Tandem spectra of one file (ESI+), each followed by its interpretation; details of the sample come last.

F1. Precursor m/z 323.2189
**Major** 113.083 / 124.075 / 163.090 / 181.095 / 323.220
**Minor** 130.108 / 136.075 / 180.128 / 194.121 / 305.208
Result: Losses from the precursor: H2O to 305.208. No confident formula. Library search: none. tR 2.4 min.

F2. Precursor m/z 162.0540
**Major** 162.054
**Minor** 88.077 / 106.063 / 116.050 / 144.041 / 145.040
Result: Best ion formula, uncertain: C9H8NO2+. Possibly formed in the source. tR 0.7 min.

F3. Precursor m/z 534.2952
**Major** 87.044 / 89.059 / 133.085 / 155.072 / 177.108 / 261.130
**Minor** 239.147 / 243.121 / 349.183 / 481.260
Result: Fragments with one fitting formula: 89.059 C4H9O2+, 87.044 C4H7O2+. No confident formula. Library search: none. tR 2.7 min.

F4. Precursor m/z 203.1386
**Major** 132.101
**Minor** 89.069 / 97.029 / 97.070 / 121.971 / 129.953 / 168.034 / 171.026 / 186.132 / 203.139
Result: Best ion formula, uncertain: C9H19N2O3+. tR 0.6 min.

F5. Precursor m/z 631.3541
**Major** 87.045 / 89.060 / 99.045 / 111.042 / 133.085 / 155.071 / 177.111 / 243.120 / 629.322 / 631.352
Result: Best ion formula, uncertain: C28H55O15+. This scan alone may not settle the call. tR 2.6 min.

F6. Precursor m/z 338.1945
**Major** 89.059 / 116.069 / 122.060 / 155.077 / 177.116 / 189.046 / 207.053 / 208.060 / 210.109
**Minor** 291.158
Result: Fragments with one fitting formula: 89.059 C4H9O2+. Ranked ion formulas (unconfirmed): C18H28NO5+ (score 0.47, explains 53%). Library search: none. tR 2.6 min.

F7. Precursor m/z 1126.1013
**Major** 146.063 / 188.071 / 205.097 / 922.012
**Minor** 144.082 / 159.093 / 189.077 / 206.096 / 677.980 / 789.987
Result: Fragments with one fitting formula: 144.082 C10H10N+. No confident formula. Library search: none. tR 0.9 min.

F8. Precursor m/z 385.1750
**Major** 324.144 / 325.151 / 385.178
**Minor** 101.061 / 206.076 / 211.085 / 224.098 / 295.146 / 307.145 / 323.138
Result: Best ion formula, uncertain: C21H25N2O5+. tR 2.2 min.

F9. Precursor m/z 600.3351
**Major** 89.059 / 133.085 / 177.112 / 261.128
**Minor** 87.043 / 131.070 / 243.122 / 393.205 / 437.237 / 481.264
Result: Fragments with one fitting formula: 89.059 C4H9O2+, 87.043 C4H7O2+. No confident formula. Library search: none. tR 2.7 min.

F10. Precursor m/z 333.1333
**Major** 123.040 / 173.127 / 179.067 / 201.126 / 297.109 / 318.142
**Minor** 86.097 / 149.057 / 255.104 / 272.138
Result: Fragments with one fitting formula: 86.097 C5H12N+. No confident formula. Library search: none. tR 2.5 min.

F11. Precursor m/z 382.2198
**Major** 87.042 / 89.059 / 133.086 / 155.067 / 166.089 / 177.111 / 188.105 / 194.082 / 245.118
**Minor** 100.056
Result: Fragments with one fitting formula: 133.086 C6H13O3+, 89.059 C4H9O2+. No confident formula. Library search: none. tR 2.7 min.

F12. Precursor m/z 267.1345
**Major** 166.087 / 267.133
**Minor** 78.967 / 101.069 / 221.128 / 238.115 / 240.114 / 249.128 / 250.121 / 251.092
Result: Best ion formula, uncertain: C13H19N2O4+. This spectrum alone may not be enough to confirm it. tR 0.9 min.

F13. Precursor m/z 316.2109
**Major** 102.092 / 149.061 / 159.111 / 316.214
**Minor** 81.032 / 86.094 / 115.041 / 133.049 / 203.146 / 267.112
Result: Composition C16H30NO5+; not identified further. This scan alone may not settle the call. tR 2.2 min.

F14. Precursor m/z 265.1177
**Major** 130.050 [C5H8NO3+ (*C(CCC(N)=O)C(=O)O)]
**Minor** 84.046 / 85.047 / 91.052 / 129.066 [C5H9N2O2+] / 136.075 [C8H10NO+ (*NC(=O)Cc1ccccc1)] / 199.024 / 219.114 [C12H15N2O2+ (loss of CH2O2)] / 247.106 [C13H15N2O3+ (loss of H2O)] / 248.065
Result: [M+H]+ of C13H16N2O4, probably Phenylacetylglutamine, NC(=O)CCC(NC(=O)Cc1ccccc1)C(=O)O. This scan alone may not settle the call. tR 1.7 min.
Possible structures for C13H16N2O4 [M+H]+ (probability): Phenylacetylglutamine, NC(=O)CCC(NC(=O)Cc1ccccc1)C(=O)O, p=72%; not listed, p=28%

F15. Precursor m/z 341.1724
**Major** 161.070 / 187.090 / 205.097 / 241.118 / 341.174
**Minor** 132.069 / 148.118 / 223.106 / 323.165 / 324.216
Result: No confident formula. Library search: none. tR 2.2 min.
